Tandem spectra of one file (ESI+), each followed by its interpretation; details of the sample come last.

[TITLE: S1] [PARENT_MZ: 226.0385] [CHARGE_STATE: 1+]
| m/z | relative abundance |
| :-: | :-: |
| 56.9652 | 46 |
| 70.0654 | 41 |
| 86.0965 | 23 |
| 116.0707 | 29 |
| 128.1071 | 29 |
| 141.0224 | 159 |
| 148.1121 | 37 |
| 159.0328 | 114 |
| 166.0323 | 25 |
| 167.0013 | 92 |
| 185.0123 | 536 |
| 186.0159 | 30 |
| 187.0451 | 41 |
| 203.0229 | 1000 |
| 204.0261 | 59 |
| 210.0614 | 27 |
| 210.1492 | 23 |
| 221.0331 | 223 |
Reads as metal adduct ion. (p = 0.80). Retention time: 0.9 min.

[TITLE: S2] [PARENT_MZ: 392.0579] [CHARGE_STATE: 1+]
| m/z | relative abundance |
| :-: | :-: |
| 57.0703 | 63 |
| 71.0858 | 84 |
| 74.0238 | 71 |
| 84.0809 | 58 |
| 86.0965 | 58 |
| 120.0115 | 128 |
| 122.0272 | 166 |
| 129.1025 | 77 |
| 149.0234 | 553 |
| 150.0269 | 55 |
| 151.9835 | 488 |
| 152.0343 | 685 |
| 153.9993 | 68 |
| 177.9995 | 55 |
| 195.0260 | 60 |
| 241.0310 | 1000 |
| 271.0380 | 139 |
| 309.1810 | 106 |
Tentative formulas, best first: C13H18N3O7S2+ (score 0.81, explains 96%); C16H15ClN5O3S+ (score 0.10, explains 87%). If right, neutral C13H17N3O7S2, [M+H]+. If C13H18N3O7S2+: assigned ions: 271.0380 C10H11N2O5S+, 241.0310 C6H13N2O4S2+, 177.9995 C5H8NO2S2+, 152.0343 C7H6NO3+, 149.0234 C8H5O3+, 129.1025 C6H13N2O+, 122.0272 C3H8NO2S+, 120.0115 C3H6NO2S+, 86.0965 C5H12N+, 84.0809 C5H10N+, 74.0238 C2H4NO2+, 71.0858 C5H11+, 57.0703 C4H9+. Retention time: 0.9 min.

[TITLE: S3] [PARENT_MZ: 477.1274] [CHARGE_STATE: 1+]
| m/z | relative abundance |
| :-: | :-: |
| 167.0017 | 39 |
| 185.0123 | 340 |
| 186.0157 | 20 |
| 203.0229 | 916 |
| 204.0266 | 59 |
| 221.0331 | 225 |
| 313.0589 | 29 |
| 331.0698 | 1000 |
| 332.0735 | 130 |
Reads as metal adduct ion. (p = 0.73). Retention time: 0.9 min.

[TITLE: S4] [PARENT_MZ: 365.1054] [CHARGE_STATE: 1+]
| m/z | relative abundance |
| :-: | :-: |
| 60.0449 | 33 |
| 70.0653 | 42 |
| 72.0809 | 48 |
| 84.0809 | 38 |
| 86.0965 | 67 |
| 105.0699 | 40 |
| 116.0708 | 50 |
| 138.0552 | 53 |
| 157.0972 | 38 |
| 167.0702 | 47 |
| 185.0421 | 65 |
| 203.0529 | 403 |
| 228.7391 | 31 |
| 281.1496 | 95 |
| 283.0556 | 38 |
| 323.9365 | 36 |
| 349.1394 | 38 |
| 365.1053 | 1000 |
Precursor loses C6H10O5 to 203.0529, C6H12O6 to 185.0421. By mass alone: 157.0972 C7H13N2O2+, 138.0552 C7H8NO2+, 116.0708 C5H10NO2+, 105.0699 C8H9+, 86.0965 C5H12N+, 84.0809 C5H10N+, 72.0809 C4H10N+, 70.0653 C4H8N+, 60.0449 C2H6NO+. Retention time: 0.8 min.

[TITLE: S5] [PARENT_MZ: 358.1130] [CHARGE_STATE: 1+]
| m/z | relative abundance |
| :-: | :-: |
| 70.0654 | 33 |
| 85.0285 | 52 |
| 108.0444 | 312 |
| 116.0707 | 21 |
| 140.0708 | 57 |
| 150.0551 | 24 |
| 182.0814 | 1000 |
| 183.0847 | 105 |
[M+H]+ of C15H19NO9; a weak lead is COc1cc(NC(C)=O)ccc1OC1OC(C(=O)O)C(O)C(O)C1O or something close to it. (p = 0.67). Retention time: 0.6 min.
Structure candidates for C15H19NO9 [M+H]+, most likely first: 67% COc1cc(NC(C)=O)ccc1OC1OC(C(=O)O)C(O)C(O)C1O | 3% COc1ccc(NC(C)=O)cc1OC1OC(C(=O)O)C(O)C(O)C1O (in silico) | 30% not listed
Peak formulas, by exact mass: 85.0285: C4H5O2+ | 108.0444: C6H6NO+ | 140.0708: C7H10NO2+ | 182.0814: C9H12NO3+

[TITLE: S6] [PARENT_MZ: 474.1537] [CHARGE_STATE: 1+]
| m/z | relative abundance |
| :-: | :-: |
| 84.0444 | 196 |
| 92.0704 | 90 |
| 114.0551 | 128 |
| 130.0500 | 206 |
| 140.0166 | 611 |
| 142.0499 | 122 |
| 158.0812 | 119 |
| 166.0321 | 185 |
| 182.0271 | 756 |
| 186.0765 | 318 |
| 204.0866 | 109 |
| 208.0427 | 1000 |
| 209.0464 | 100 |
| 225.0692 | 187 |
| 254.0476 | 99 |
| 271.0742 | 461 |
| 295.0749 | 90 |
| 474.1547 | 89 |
Precursor loses C8H13NO5 to 271.0742. Tentative formulas, best first: C19H28N3O9S+ (score 0.53, explains 97%). If right, neutral C19H27N3O9S, [M+H]+. If C19H28N3O9S+: fragment formulas: 295.0749 C13H15N2O4S+, 271.0742 C11H15N2O4S+, 208.0427 C10H10NO2S+, 204.0866 C8H14NO5+, 186.0765 C8H12NO4+, 182.0271 C8H8NO2S+, 166.0321 C8H8NOS+, 158.0812 C7H12NO3+, 142.0499 C6H8NO3+, 140.0166 C6H6NOS+, 130.0500 C5H8NO3+, 114.0551 C5H8NO2+, 92.0704 C3H10NO2+, 84.0444 C4H6NO+. Retention time: 1.0 min.

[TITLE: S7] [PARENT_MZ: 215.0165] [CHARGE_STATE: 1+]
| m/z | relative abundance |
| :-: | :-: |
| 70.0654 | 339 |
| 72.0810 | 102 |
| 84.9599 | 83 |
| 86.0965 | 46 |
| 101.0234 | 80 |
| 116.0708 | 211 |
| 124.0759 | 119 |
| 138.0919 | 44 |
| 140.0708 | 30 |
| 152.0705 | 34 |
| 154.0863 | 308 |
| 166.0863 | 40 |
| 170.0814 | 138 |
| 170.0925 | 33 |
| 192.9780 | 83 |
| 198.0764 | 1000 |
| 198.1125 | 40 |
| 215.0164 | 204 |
By mass alone: 101.0234 C4H5O3+. Retention time: 0.7 min.

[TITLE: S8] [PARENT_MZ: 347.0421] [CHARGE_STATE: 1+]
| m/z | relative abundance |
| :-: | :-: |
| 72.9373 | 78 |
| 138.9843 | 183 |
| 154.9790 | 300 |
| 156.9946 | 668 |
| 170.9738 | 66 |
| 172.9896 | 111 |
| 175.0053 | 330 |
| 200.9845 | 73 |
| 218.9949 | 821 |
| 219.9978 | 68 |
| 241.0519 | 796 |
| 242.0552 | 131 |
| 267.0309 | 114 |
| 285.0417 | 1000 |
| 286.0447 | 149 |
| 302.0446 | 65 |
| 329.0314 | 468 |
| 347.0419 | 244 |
Reads as metal adduct ion. (p = 0.59). Retention time: 0.9 min.

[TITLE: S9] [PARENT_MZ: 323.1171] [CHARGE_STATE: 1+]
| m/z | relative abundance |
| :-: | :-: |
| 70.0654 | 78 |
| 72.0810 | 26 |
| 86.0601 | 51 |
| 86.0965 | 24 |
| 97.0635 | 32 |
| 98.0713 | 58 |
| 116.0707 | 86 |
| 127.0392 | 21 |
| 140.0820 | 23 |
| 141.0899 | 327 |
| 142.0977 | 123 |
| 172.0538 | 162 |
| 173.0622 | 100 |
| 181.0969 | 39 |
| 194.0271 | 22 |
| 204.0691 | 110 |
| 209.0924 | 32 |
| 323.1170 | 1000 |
Tentative composition C14H19N4O3S+. (p = 0.60). Retention time: 0.8 min.
Peak formulas, by exact mass: 70.0654: C4H8N+ | 72.0810: C4H10N+ | 86.0601: C4H8NO+ | 86.0965: C5H12N+ | 98.0713: C4H8N3+ | 116.0707: C5H10NO2+ | 127.0392: C6H7O3+ | 140.0820: C6H10N3O+ | 142.0977: C6H12N3O+ | 172.0538: C6H10N3OS+ | 181.0969: C9H13N2O2+ | 194.0271: C9H8NO2S+ | 204.0691: C8H14NO3S+ | 209.0924: C10H13N2O3+ | 323.1170: C14H19N4O3S+ precursor

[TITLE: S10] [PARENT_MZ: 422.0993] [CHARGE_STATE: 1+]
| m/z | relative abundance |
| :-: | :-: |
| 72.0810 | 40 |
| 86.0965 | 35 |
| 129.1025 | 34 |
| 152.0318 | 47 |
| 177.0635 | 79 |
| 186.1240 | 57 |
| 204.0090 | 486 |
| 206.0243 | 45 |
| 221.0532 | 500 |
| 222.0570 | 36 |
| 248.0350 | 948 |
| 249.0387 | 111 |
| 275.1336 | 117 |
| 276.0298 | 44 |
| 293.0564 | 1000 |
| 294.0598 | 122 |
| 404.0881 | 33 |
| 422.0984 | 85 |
Likely CC(=O)Nc1ccc(O)c(SCC(NC(=O)CCC(N)C(=O)O)C(=O)O)c1 (C16H21N3O7S, [M+Na]+). This ion alone may not settle the call. (p = 0.72). Retention time: 0.9 min.
Peak formulas, by exact mass: 72.0810: C4H10N+ | 152.0318: C5H7NNaO3+ | 177.0635: C7H10N2NaO2+ | 186.1240: C8H16N3O2+ | 221.0532: C8H10N2NaO4+ | 276.0298: C11H11NNaO4S+ | 293.0564: C11H14N2NaO4S+ | 422.0984: C16H21N3NaO7S+ precursor

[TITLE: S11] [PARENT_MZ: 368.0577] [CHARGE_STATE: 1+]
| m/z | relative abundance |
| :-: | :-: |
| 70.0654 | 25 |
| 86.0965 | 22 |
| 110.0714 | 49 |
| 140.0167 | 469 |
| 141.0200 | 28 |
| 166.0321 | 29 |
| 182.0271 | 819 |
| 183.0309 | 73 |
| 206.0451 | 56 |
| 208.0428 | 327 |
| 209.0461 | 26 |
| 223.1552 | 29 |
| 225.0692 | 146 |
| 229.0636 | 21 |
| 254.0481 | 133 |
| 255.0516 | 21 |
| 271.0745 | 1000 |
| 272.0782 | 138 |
Tentative composition C11H18N3O7S2+. This ion alone may not settle the call. (p = 0.90). Retention time: 0.7 min.
Peak formulas, by exact mass: 110.0714: C5H8N3+ | 140.0167: C6H6NOS+ | 182.0271: C8H8NO2S+ | 206.0451: C10H8NO4+ | 208.0428: C10H10NO2S+ | 225.0692: C10H13N2O2S+ | 271.0745: C11H15N2O4S+ (loss of H3NO3S)

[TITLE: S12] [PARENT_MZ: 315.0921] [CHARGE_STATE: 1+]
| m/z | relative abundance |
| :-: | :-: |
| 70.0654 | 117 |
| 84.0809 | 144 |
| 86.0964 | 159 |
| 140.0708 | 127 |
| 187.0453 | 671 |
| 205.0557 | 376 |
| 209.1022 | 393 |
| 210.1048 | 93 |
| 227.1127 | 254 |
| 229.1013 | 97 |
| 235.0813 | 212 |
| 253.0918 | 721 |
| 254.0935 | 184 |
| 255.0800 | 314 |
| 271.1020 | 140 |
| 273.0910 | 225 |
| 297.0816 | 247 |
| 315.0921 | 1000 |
Precursor loses H2O to 297.0816, CO2 to 271.1020. By mass alone: 86.0964 C5H12N+, 84.0809 C5H10N+, 70.0654 C4H8N+. Retention time: 0.9 min.

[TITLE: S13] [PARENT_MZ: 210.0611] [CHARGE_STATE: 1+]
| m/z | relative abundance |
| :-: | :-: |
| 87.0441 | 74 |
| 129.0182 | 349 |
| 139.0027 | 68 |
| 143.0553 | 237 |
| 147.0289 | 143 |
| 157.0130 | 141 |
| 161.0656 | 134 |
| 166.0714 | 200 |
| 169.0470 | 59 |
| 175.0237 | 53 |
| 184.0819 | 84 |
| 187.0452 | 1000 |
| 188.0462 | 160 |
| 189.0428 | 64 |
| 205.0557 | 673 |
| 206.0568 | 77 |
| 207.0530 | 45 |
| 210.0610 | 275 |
Composition C6H12NO7+; not identified further. A better scan would help confirm this. Much of the strong signal is not assigned to this ion. Retention time: 0.9 min.

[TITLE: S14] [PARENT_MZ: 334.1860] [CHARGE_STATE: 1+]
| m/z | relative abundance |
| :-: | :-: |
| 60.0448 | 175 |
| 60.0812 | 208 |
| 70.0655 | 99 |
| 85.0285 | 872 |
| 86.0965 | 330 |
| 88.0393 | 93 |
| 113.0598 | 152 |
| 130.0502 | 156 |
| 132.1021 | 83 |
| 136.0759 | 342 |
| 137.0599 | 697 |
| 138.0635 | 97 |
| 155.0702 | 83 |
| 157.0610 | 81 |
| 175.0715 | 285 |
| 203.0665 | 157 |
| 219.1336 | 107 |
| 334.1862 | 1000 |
C15H28NO7+; most likely C15H27NO7 as [M+H]+. No structure assigned. (p = 0.70). Retention time: 0.8 min.
Peak formulas, by exact mass: 60.0448: C2H6NO+ | 60.0812: C3H10N+ | 70.0655: C4H8N+ | 85.0285: C4H5O2+ | 86.0965: C5H12N+ | 88.0393: C3H6NO2+ | 113.0598: C6H9O2+ | 130.0502: C5H8NO3+ | 132.1021: C6H14NO2+ | 136.0759: C8H10NO+ | 137.0599: C8H9O2+ | 155.0702: C8H11O3+ | 334.1862: C15H28NO7+ precursor

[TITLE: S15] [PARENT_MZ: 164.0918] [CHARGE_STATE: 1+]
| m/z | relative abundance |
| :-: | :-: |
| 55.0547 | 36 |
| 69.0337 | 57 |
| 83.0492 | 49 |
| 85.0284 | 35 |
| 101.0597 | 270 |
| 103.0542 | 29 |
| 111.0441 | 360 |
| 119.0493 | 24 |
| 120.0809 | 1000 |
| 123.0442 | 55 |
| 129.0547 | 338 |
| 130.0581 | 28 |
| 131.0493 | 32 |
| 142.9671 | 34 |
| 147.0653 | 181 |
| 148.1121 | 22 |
Composition C6H14NO4+; not identified further. (p = 1.00). Retention time: 0.9 min.
Peak formulas, by exact mass: 69.0337: C4H5O+ (loss of C2H9NO3) | 83.0492: C5H7O+ (loss of CH7NO3) | 101.0597: C5H9O2+ (loss of CH5NO2) | 111.0441: C6H7O2+ (loss of 2 H2O + NH3) | 129.0547: C6H9O3+ (loss of H2O + NH3) | 147.0653: C6H11O4+ (loss of NH3)

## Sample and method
Sample origin: Homo sapiens
Instrument: Q Exactive
Study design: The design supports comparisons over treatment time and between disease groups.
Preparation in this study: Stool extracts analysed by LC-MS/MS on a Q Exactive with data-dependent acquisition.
Material: feces
Clinical group: Crohn's disease
Time: week 0
Study: Untargeted Metabolomics Samples UCSD
Repository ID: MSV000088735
